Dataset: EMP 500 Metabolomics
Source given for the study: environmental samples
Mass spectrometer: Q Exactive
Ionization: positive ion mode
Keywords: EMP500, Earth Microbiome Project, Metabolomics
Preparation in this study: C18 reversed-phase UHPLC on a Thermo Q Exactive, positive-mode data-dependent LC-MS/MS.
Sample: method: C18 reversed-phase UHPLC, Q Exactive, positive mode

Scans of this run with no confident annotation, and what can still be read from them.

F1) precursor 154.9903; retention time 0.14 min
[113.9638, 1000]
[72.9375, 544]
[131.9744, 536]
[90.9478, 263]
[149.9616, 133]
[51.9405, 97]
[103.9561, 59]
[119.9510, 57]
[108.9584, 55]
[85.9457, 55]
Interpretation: Reads as inorganic or metal-containing ion.

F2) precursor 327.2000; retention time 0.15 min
[89.0599, 1000] C4H9O2+ from *CCOCCO
[133.0861, 620] C6H13O3+ from *CCOCCOCCO
[283.1740, 143]
[177.1121, 123] C8H17O4+ from *CCOCCOCCOCCO
[87.0443, 118] C4H7O2+
[73.0288, 116] C3H5O2+
Interpretation: [M+H]+ of C14H30O8, probably heptaethylene glycol, OCCOCCOCCOCCOCCOCCOCCO.
Chance of each structure for C14H30O8 [M+H]+: heptaethylene glycol, OCCOCCOCCOCCOCCOCCOCCO 74%; something else 26%

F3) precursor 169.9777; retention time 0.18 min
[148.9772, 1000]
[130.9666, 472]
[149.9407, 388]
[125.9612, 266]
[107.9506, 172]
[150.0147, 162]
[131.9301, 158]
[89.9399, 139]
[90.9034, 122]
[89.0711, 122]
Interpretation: Reads as inorganic or metal-containing ion.

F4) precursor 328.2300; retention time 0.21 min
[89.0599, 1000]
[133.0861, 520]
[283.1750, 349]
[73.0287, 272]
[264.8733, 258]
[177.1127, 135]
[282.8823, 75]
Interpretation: By mass alone: 89.0599 C4H9O2+, 73.0287 C3H5O2+.

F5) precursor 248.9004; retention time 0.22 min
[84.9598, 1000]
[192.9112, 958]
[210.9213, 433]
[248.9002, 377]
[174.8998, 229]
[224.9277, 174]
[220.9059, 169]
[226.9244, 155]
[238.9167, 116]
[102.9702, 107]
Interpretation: Reads as inorganic or metal-containing ion.

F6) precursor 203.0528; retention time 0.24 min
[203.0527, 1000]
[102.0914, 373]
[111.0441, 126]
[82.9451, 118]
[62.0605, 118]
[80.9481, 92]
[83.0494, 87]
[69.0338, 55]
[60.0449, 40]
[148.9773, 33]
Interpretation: Tentative composition C6H12NaO6+.

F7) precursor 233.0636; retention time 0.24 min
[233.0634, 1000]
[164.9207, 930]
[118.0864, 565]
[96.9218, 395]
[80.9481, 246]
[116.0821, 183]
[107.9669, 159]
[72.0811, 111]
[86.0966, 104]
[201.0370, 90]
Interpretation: Not annotated.

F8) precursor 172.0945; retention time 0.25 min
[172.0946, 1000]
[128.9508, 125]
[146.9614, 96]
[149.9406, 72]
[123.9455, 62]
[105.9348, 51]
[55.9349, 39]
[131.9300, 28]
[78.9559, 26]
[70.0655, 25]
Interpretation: Tentative composition C6H15NNaO3+. This ion alone may not settle the call.

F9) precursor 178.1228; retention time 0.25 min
[178.1228, 1000] C11H16NO+ precursor
[119.0493, 475] C8H7O+
[118.0864, 405]
[58.0656, 202] C3H8N+
[91.0544, 125] C7H7+
[117.0547, 58]
[62.9822, 57]
[119.0899, 47]
[118.9718, 47]
[134.9819, 30]
Interpretation: Tentatively trimethyl(phenacyl)azanium, C[N+](C)(C)CC(=O)c1ccccc1 (C11H16NO, [M]+).
Chance of each structure for C11H16NO [M]+: trimethyl(phenacyl)azanium, C[N+](C)(C)CC(=O)c1ccccc1 55%; something else 45%

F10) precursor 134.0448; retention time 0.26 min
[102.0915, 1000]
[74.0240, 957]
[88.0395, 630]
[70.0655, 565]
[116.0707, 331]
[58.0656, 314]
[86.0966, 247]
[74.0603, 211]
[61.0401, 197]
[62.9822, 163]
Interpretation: [M+H]+ of C4H7NO4, probably Aspartic acid, NC(CC(=O)O)C(=O)O.

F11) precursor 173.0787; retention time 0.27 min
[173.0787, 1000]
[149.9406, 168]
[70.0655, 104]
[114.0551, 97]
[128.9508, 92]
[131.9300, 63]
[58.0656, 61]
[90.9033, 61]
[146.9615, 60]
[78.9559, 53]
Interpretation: By mass alone: 114.0551 C5H8NO2+, 70.0655 C4H8N+.

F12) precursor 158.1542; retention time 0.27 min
[158.1541, 1000] C9H20NO+ precursor
[58.0656, 233] C3H8N+
[90.9767, 168]
[123.1169, 51] C9H15+
[102.0914, 44] C5H12NO+
[98.0965, 35] C6H12N+
[100.0757, 32] C5H10NO+
[125.0025, 21]
[85.0649, 21] C5H9O+
[84.9599, 20]
Interpretation: [M+H]+ of C9H19NO, probably 2,2,6,6-Tetramethyl-4-piperidinol, CC1(C)CC(O)CC(C)(C)N1.
Chance of each structure for C9H19NO [M+H]+: 2,2,6,6-Tetramethyl-4-piperidinol, CC1(C)CC(O)CC(C)(C)N1 71%; something else 29%

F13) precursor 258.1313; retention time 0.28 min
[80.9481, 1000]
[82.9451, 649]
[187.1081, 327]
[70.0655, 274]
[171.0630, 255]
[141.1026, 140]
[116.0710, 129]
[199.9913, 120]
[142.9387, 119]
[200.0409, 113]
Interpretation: Tentative composition C10H21NNaO5+. This ion alone may not settle the call. Some main peaks are unassigned, so the spectrum may be mixed.

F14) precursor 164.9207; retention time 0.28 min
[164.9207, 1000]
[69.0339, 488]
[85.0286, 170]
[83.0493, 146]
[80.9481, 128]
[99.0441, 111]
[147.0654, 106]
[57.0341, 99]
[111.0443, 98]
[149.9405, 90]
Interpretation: Unknown.

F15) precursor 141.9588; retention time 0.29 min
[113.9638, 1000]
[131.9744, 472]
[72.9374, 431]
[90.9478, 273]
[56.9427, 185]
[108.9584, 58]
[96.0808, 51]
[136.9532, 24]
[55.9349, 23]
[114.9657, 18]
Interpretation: Reads as inorganic or metal-containing ion.

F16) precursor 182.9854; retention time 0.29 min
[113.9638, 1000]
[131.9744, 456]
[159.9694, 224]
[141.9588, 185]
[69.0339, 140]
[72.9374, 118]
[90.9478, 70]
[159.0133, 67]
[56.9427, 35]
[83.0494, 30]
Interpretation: Reads as inorganic or metal-containing ion.

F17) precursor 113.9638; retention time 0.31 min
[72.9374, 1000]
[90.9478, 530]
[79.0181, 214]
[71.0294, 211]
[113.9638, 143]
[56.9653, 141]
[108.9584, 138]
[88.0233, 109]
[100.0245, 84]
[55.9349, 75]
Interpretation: Probably not a sample metabolite as such: iron adduct ion, FeC2H4NO+.

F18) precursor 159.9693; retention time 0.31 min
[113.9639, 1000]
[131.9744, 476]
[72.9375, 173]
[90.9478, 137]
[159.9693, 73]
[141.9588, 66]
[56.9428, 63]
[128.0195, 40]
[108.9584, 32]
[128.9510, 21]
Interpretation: Reads as inorganic or metal-containing ion.

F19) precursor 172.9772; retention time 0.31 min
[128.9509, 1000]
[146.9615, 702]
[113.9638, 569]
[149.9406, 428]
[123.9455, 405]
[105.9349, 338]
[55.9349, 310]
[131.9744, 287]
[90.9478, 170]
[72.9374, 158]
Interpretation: Reads as inorganic or metal-containing ion.

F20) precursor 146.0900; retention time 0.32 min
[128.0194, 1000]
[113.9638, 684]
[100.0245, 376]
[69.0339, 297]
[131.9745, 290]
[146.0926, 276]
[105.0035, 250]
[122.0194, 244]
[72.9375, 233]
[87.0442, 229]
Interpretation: Ion C5H12N3O2+, likely [M+H]+ of C5H11N3O2; structure open. Some main peaks are unassigned, so the spectrum may be mixed.

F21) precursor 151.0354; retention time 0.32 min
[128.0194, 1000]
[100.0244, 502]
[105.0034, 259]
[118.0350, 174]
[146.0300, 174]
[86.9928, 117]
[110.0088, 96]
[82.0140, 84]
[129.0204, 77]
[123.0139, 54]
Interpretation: Probably not a sample metabolite as such: magnesium adduct ion, MgC5H7N2O2+.

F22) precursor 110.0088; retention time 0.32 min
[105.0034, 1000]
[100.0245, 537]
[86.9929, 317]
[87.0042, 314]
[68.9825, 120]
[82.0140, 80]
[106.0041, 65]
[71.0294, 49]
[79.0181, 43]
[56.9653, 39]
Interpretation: Probably not a sample metabolite as such: magnesium adduct ion, MgC3H4NO2+.

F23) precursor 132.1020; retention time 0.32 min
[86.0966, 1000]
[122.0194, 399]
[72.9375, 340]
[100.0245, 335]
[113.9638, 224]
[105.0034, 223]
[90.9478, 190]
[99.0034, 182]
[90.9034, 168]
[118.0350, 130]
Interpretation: Ion C6H14NO2+, likely [M+H]+ of C6H13NO2; structure open. Some main peaks are unassigned, so the spectrum may be mixed.

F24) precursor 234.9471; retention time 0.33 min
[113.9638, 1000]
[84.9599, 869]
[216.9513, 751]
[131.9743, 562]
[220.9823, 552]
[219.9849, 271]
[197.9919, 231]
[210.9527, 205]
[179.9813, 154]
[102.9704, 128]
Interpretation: Reads as inorganic or metal-containing ion.

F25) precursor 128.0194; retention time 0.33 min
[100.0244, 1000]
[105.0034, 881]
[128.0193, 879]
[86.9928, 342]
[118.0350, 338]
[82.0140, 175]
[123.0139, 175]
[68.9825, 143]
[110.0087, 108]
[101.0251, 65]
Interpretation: Probably not a sample metabolite as such: magnesium adduct ion, MgC3H6NO3+.

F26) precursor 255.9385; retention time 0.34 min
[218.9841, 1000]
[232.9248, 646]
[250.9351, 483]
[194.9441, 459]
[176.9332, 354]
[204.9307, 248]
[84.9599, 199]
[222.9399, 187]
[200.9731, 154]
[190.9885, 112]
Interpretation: Reads as inorganic or metal-containing ion.

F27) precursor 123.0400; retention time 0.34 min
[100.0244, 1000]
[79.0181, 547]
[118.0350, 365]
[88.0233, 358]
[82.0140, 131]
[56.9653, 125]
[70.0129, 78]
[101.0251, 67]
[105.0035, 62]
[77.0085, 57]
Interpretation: Probably not a sample metabolite as such: magnesium adduct ion, MgC4H7N2O+. A better scan would help confirm this.

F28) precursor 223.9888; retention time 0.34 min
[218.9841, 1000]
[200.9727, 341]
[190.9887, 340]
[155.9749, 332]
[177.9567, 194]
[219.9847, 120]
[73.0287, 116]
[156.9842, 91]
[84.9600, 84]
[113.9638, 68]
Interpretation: Reads as metal adduct ion.

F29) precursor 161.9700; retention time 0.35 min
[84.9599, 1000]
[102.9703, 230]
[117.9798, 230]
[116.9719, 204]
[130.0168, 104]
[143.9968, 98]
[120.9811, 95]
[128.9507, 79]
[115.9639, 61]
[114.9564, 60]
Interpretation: Reads as inorganic or metal-containing ion.

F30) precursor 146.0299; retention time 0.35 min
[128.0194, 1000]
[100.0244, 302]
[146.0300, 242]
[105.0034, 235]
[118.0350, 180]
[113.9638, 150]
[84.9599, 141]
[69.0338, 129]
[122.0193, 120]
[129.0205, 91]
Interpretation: Probably not a sample metabolite as such: magnesium adduct ion, MgC3H8NO4+.
